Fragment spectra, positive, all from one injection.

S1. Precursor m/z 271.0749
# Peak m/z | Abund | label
72.9042 | 2 | 
91.8891 | 2 | 
140.0167 | 100 | C6H6NOS+
166.0327 | 11 | C8H8NOS+
182.0273 | 58 | C8H8NO2S+ (*Sc1cc(NC(C)=O)ccc1O)
208.0429 | 32 | C10H10NO2S+ (CH5NO2 lost)
225.0689 | 8 | C10H13N2O2S+ (CH2O2 lost)
254.0482 | 6 | C11H12NO4S+ (NH3 lost)
271.0748 | 7 | precursor
Interpretation: Likely 3-(Cystein-S-yl)paracetamol, CC(=O)Nc1ccc(O)c(SCC(N)C(=O)O)c1 (C11H14N2O4S, [M+H]+). Class: Carboxylic acids and derivatives. Retention time: 0.5 min.
Chance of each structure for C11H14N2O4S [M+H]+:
3-(Cystein-S-yl)paracetamol, CC(=O)Nc1ccc(O)c(SCC(N)C(=O)O)c1 74%
CC(=O)Nc1ccc(O)cc1SCC(N)C(=O)O 4%
none of these 22%

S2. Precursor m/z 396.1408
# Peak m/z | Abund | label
52.0147 | 5 | 
56.0090 | 5 | 
70.0297 | 9 | C3H4NO+
88.0400 | 29 | C3H6NO2+
98.0241 | 6 | C4H4NO2+
120.0812 | 100 | C8H10N+
143.0458 | 11 | C5H7N2O3+
159.0768 | 10 | C6H11N2O3+
166.0865 | 85 | C9H12NO2+
167.0447 | 12 | C7H7N2O3+
185.0561 | 98 | C7H9N2O4+
203.0661 | 40 | C7H11N2O5+
231.0606 | 31 | 
314.1142 | 8 | C16H16N3O4+ (CH6O4 lost)
Interpretation: Tentatively Asp-Asp-Phe, NC(CC(=O)O)C(=O)NC(CC(=O)O)C(=O)NC(Cc1ccccc1)C(=O)O or a related isomer (C17H21N3O8, [M+H]+). Class: Polypeptides. Retention time: 1.1 min.
Chance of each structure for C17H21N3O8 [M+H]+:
Asp-Asp-Phe, NC(CC(=O)O)C(=O)NC(CC(=O)O)C(=O)NC(Cc1ccccc1)C(=O)O 66%
none of these 34%

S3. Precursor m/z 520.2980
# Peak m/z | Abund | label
64.9744 | 3 | 
72.0816 | 9 | C4H10N+
74.0609 | 8 | C3H8NO+
84.0450 | 4 | 
86.0971 | 43 | C5H12N+
101.0715 | 7 | C4H9N2O+
128.1070 | 7 | C7H14NO+
129.1021 | 6 | C6H13N2O+
142.1224 | 9 | C8H16NO+
162.1584 | 4 | 
171.0769 | 6 | C7H11N2O3+
173.1288 | 100 | C8H17N2O2+
187.1443 | 16 | C9H19N2O2+
189.0877 | 5 | C7H13N2O4+
201.1237 | 66 | C9H17N2O3+
207.0978 | 13 | C7H15N2O5+
215.1389 | 28 | C10H19N2O3+
269.1868 | 4 | C14H25N2O3+
284.1604 | 8 | C13H22N3O4+
302.1730 | 11 | 
314.2064 | 8 | 
Interpretation: C22H42N5O9+; most likely C22H41N5O9 as [M+H]+. No structure assigned. Retention time: 1.2 min.

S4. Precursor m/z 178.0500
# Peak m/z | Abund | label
80.0502 | 6 | C5H6N+ (C4H2O3 lost)
89.8773 | 4 | 
90.9481 | 8 | 
98.9829 | 5 | 
108.0449 | 38 | C6H6NO+ (C3H2O2 lost)
119.0495 | 8 | C8H7O+ (CHNO2 lost)
131.9746 | 23 | 
136.0393 | 27 | C7H6NO2+ (C2H2O lost)
150.0560 | 6 | C8H8NO2+ (CO lost)
166.1175 | 5 | 
178.0502 | 100 | precursor
Interpretation: Tentatively N-Acetyl Mesalazine, CC(=O)Nc1ccc(O)c(C(=O)O)c1 (C9H9NO4, [M+H-H2O]+). Retention time: 1.4 min.
Chance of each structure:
N-Acetyl Mesalazine, CC(=O)Nc1ccc(O)c(C(=O)O)c1 as [M+H-H2O]+ 63%
4-(furan-2-ylmethylidene)-2-methyl-1,3-oxazol-5-one, CC1=NC(=Cc2ccco2)C(=O)O1 as [M+H]+ 3%
none of these 34%

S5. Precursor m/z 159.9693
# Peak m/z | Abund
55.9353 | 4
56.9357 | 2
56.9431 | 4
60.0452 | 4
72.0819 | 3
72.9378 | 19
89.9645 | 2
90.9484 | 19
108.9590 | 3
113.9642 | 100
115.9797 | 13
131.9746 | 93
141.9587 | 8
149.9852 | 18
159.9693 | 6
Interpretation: Reads as inorganic or metal-containing ion. Retention time: 1.5 min.

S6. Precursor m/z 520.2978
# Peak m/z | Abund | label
55.0553 | 3 | 
72.0815 | 100 | C4H10N+
86.0971 | 37 | C5H12N+
86.9875 | 4 | 
116.0711 | 7 | C5H10NO2+
120.0662 | 4 | C4H10NO3+
138.1147 | 4 | 
171.0766 | 29 | C7H11N2O3+
185.1657 | 10 | C10H21N2O+
189.0878 | 14 | C7H13N2O4+
197.1796 | 4 | 
213.1607 | 8 | C11H21N2O2+
215.1408 | 7 | 
225.1231 | 6 | C11H17N2O3+
233.1505 | 16 | C10H21N2O4+
270.1453 | 55 | C12H20N3O4+
288.1566 | 19 | C12H22N3O5+
374.9287 | 4 | 
Interpretation: Tentatively Seryl-Threonyl-Valyl-Leucyl-Threonine, CC(C)CC(NC(=O)C(NC(=O)C(NC(=O)C(N)CO)C(C)O)C(C)C)C(=O)NC(C(=O)O)C(C)O or a related isomer (C22H41N5O9, [M+H]+). Class: Carboxylic acids and derivatives. Retention time: 1.7 min.
Chance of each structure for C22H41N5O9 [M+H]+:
Seryl-Threonyl-Valyl-Leucyl-Threonine, CC(C)CC(NC(=O)C(NC(=O)C(NC(=O)C(N)CO)C(C)O)C(C)C)C(=O)NC(C(=O)O)C(C)O 52%
none of these 48%

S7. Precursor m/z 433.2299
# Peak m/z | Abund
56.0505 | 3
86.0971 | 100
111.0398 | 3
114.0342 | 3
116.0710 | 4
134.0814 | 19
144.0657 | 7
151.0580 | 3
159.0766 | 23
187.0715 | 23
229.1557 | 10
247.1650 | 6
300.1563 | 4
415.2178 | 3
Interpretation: Small ions: 159.0766 C6H11N2O3+, 144.0657 C6H10NO3+, 134.0814 C5H12NO3+. Retention time: 1.8 min.

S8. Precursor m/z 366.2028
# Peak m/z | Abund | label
63.9537 | 1 | 
86.0971 | 50 | C5H12N+
120.0812 | 100 | C8H10N+
138.0553 | 3 | 
159.0772 | 2 | 
201.1238 | 3 | 
219.1347 | 5 | C9H19N2O4+
233.1652 | 48 | C14H21N2O+
261.1600 | 9 | C15H21N2O2+
279.9652 | 2 | 
348.1926 | 3 | 
Interpretation: Tentatively Phe-Leu-Ser, CC(C)CC(NC(=O)C(N)Cc1ccccc1)C(=O)NC(CO)C(=O)O or a related isomer (C18H27N3O5, [M+H]+). Class: Polypeptides. Retention time: 2.1 min.
Chance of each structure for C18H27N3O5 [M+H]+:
Phe-Ile-Ser, CCC(C)C(NC(=O)C(N)Cc1ccccc1)C(=O)NC(CO)C(=O)O 17%
Phe-Leu-Ser, CC(C)CC(NC(=O)C(N)Cc1ccccc1)C(=O)NC(CO)C(=O)O 17%
Leu-Phe-Ser, CC(C)CC(N)C(=O)NC(Cc1ccccc1)C(=O)NC(CO)C(=O)O 3%
none of these 63%

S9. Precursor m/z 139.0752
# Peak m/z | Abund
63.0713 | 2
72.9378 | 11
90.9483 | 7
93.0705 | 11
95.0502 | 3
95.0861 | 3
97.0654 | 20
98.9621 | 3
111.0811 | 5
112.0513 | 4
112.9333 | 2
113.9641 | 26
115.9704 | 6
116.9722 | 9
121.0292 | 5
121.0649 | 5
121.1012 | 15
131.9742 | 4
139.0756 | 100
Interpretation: The ion is C8H11O2+. A better scan would help confirm this. Retention time: 2.1 min.

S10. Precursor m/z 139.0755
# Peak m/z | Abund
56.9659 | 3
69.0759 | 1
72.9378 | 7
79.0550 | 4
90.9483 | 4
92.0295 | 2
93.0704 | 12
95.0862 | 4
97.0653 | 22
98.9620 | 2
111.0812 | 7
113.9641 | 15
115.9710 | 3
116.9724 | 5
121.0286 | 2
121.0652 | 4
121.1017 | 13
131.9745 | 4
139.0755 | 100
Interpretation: The ion is C8H11O2+. A better scan would help confirm this. Retention time: 2.6 min.

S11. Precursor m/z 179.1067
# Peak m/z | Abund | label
67.0554 | 4 | 
68.9170 | 4 | 
95.0863 | 13 | C7H11+ (C4H4O2 lost)
105.0706 | 10 | C8H9+ (C3H6O2 lost)
107.0861 | 7 | C8H11+ (C3H4O2 lost)
109.0293 | 4 | C6H5O2+ (C5H10 lost)
109.0654 | 5 | C7H9O+ (C4H6O lost)
109.1021 | 11 | C8H13+ (C3H2O2 lost)
119.0865 | 13 | C9H11+ (C2H4O2 lost)
121.0652 | 8 | C8H9O+ (C3H6O lost)
121.1022 | 14 | C9H13+ (C2H2O2 lost)
123.0805 | 8 | 
123.1174 | 4 | C9H15+ (C2O2 lost)
132.9706 | 5 | 
133.1012 | 20 | C10H13+ (CH2O2 lost)
136.0893 | 11 | C9H12O+•
137.0963 | 100 | C9H13O+ (C2H2O lost)
161.0964 | 28 | C11H13O+ (H2O lost)
179.1067 | 80 | precursor
Interpretation: C11H15O2+; most likely C11H14O2 as [M+H]+. No structure assigned. Class: Organooxygen compounds. Retention time: 3.6 min.
Chance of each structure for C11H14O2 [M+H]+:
3-acetyl-2,4,4-trimethylcyclohexa-2,5-dien-1-one, CC(=O)C1=C(C)C(=O)C=CC1(C)C 16%
2,6-dimethyl-6-(2-oxopropyl)cyclohexa-2,4-dien-1-one, CC(=O)CC1(C)C=CC=C(C)C1=O 10%
5-acetyl-4,6,6-trimethylcyclohexa-2,4-dien-1-one, CC(=O)C1=C(C)C=CC(=O)C1(C)C 7%
none of these 67%

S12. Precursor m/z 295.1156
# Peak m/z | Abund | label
72.0708 | 5 | 
78.9253 | 5 | 
110.0818 | 6 | 
111.0452 | 6 | C6H7O2+
123.0418 | 35 | C5H8NaO2+
123.0802 | 9 | 
137.0575 | 6 | C6H10NaO2+
147.0796 | 5 | 
165.0542 | 7 | C9H9O3+
165.0917 | 6 | C10H13O2+
181.0844 | 15 | C8H14NaO3+
207.0994 | 19 | C10H16NaO3+ (C3H4O3 lost)
221.1142 | 10 | 
295.1154 | 100 | precursor
Interpretation: Best ion formula, uncertain: C13H20NaO6+. A better scan would help confirm this. Retention time: 3.7 min.

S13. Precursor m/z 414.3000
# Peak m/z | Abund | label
76.0401 | 69 | C2H6NO2+
81.0706 | 17 | C6H9+
93.0704 | 16 | C7H9+
95.0862 | 14 | C7H11+
107.0860 | 28 | C8H11+
109.1017 | 22 | C8H13+
119.0857 | 12 | C9H11+
121.1015 | 20 | C9H13+
133.1015 | 12 | C10H13+
135.1172 | 26 | C10H15+
145.1019 | 9 | C11H13+
147.1162 | 15 | C11H15+
149.1327 | 16 | C11H17+
157.1016 | 10 | C12H13+
158.0812 | 21 | C7H12NO3+ (*C(C)CCC(=O)NCC(=O)O)
159.1171 | 10 | C12H15+
161.1322 | 18 | C12H17+
177.1273 | 18 | C12H17O+
201.1646 | 13 | C15H21+
203.1448 | 11 | 
211.1474 | 14 | 
215.1799 | 33 | C16H23+
225.1642 | 14 | C17H21+
227.1798 | 11 | C17H23+
243.1721 | 9 | 
321.2570 | 44 | 
339.2684 | 53 | C24H35O+ (C2H5NO2 lost)
414.3004 | 100 | precursor
Interpretation: Likely Glycoursodeoxycholic acid, CC(CCC(=O)NCC(=O)O)C1CCC2C3C(O)CC4CC(O)CCC4(C)C3CCC12C (C26H43NO5, [M+H-2H2O]+). Class: Steroids and steroid derivatives. Retention time: 4.4 min.
Chance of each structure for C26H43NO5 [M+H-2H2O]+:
Glycoursodeoxycholic acid, CC(CCC(=O)NCC(=O)O)C1CCC2C3C(O)CC4CC(O)CCC4(C)C3CCC12C 79%
glycodeoxycholic acid, CC(CCC(=O)NCC(=O)O)C1CCC2C3CCC4CC(O)CCC4(C)C3CC(O)C12C 3%
Glycohyodeoxycholic acid, CC(CCC(=O)NCC(=O)O)C1CCC2C3CC(O)C4CC(O)CCC4(C)C3CCC12C 3%
none of these 15%

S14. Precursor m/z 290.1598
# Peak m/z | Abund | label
56.0324 | 5 | 
83.0867 | 8 | C6H11+
95.0862 | 8 | C7H11+
97.0657 | 7 | C6H9O+
101.0605 | 15 | C5H9O2+
109.0654 | 18 | C7H9O+
111.0448 | 16 | C6H7O2+
113.0602 | 6 | C6H9O2+
121.1017 | 10 | C9H13+
123.0808 | 9 | 
127.0754 | 39 | C7H11O2+
139.1124 | 17 | C9H15O+
167.1078 | 16 | C10H15O2+
169.0861 | 100 | C9H13O3+
185.1183 | 9 | C10H17O3+
227.1287 | 25 | C12H19O4+ (CH5NO2 lost)
227.1653 | 10 | 
242.2493 | 11 | 
273.1333 | 9 | C13H21O6+ (NH3 lost)
287.8362 | 5 | 
Interpretation: C13H24NO6+; most likely C13H20O6 as [M+NH4]+. No structure assigned. Retention time: 5.3 min.
Chance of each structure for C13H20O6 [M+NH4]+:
6,8-dioxotridecanedioic acid, O=C(O)CCCCC(=O)CC(=O)CCCCC(=O)O 5%
CCC1CC(=O)OC(C)CC(=O)OC(C)CC(=O)O1 3%
CC(C)(CC(=O)CC(=O)CC(C)(C)C(=O)O)C(=O)O (in silico) 3%
none of these 89%

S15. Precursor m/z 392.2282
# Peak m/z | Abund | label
57.0270 | 8 | 
59.0502 | 7 | C3H7O+
67.0553 | 16 | C5H7+
69.0349 | 8 | 
69.0707 | 13 | C5H9+
71.0501 | 8 | C4H7O+
71.0865 | 12 | C5H11+
77.0223 | 7 | 
81.0707 | 12 | C6H9+
83.0863 | 14 | C6H11+
85.0291 | 100 | C4H5O2+
85.0655 | 7 | C5H9O+
91.8864 | 8 | 
95.0859 | 11 | C7H11+
97.0654 | 39 | C6H9O+
99.0450 | 20 | C5H7O2+
101.0606 | 14 | C5H9O2+
109.0657 | 9 | C7H9O+
111.0812 | 12 | C7H11O+
113.0603 | 21 | C6H9O2+
115.0761 | 12 | C6H11O2+
119.0861 | 8 | C9H11+
149.0235 | 50 | C8H5O3+
150.0271 | 24 | 
228.7866 | 8 | 
Interpretation: Best ion formula, uncertain: C18H34NO8+. Retention time: 5.5 min.

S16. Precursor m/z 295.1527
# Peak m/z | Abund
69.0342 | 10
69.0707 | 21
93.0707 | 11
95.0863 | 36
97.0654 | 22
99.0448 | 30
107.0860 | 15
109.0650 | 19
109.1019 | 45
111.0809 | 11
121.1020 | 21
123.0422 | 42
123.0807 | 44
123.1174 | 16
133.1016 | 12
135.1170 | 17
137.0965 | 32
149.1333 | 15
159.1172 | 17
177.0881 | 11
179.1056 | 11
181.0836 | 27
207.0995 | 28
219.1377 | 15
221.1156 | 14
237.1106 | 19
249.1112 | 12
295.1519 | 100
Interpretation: Precursor loses C2H6O to 249.1112. Small ions: 159.1172 C12H15+, 137.0965 C9H13O+, 135.1170 C10H15+, 133.1016 C10H13+, 123.1174 C9H15+, 111.0809 C7H11O+, 109.1019 C8H13+, 109.0650 C7H9O+, 107.0860 C8H11+, 97.0654 C6H9O+. Retention time: 5.7 min.

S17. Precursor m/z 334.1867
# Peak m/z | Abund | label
55.0552 | 10 | C4H7+
57.0343 | 15 | C3H5O+
59.0499 | 19 | C3H7O+
69.0706 | 21 | C5H9+
71.0498 | 11 | C4H7O+
79.0550 | 11 | C6H7+
81.0705 | 13 | C6H9+
93.0704 | 13 | C7H9+
95.0496 | 14 | C6H7O+
95.0863 | 18 | C7H11+
97.0654 | 100 | C6H9O+
99.0446 | 22 | C5H7O2+
99.0813 | 10 | C6H11O+
101.0544 | 7 | 
101.0602 | 41 | C5H9O2+
109.0650 | 30 | C7H9O+
109.1017 | 7 | C8H13+
111.0445 | 16 | C6H7O2+
111.0807 | 15 | C7H11O+
113.0600 | 45 | C6H9O2+
115.0757 | 32 | C6H11O2+
121.0647 | 10 | C8H9O+
123.0809 | 22 | 
131.0706 | 22 | C6H11O3+
137.0966 | 10 | C9H13O+
149.0603 | 22 | C9H9O2+
169.0863 | 21 | C9H13O3+
171.1021 | 10 | C9H15O3+
Interpretation: C15H28NO7+; most likely C15H24O7 as [M+NH4]+. No structure assigned. Retention time: 6.6 min.
Chance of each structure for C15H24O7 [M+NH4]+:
CC1(C)OCC(C2OC(C)(C)OC2C2OC(C)(C)OC2=O)O1 11%
none of these 89%

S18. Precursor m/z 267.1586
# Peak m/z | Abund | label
57.0708 | 11 | C4H9+
69.0707 | 12 | C5H9+
81.0703 | 13 | C6H9+
83.0859 | 13 | C6H11+
85.0655 | 16 | C5H9O+
95.0862 | 27 | C7H11+
107.0860 | 17 | C8H11+
109.0653 | 31 | C7H9O+
109.1016 | 32 | C8H13+
111.0811 | 14 | C7H11O+
113.0604 | 15 | C6H9O2+
121.1015 | 28 | C9H13+
123.0419 | 13 | 
123.0806 | 100 | 
123.1175 | 13 | C9H15+
125.0961 | 12 | C8H13O+
137.0957 | 15 | C9H13O+
139.0758 | 14 | C8H11O2+
147.1165 | 13 | C11H15+
163.1122 | 23 | C11H15O+
169.0858 | 37 | C9H13O3+ (C6H10O lost)
179.0672 | 13 | 
179.1059 | 33 | 
191.1073 | 13 | C12H15O2+ (C3H8O2 lost)
193.0846 | 14 | 
209.0785 | 35 | 
209.1175 | 31 | C12H17O3+ (C3H6O lost)
267.1568 | 30 | precursor
Interpretation: Best ion formula, uncertain: C15H23O4+. Retention time: 6.8 min.

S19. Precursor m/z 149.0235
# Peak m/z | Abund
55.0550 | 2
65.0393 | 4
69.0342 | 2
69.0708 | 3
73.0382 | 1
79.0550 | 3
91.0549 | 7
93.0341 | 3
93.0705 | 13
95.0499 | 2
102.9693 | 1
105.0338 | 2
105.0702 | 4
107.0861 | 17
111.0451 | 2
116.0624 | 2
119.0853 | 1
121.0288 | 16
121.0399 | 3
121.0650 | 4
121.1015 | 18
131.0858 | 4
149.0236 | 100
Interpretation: The ion is C8H5O3+. Retention time: 6.8 min.

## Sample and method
Organism: Homo sapiens
MS platform: Q Exactive
Preparation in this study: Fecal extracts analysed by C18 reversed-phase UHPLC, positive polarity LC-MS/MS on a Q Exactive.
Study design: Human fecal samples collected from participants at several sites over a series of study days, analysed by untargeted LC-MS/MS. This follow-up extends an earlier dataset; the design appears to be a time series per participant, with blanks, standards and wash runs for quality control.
Run details: method: C18 RP-UHPLC, positive LC-MS/MS, Q Exactive; material: feces; time: day 03
Title: SEED - Hyperbaric Follow-Up Nov 2020
MassIVE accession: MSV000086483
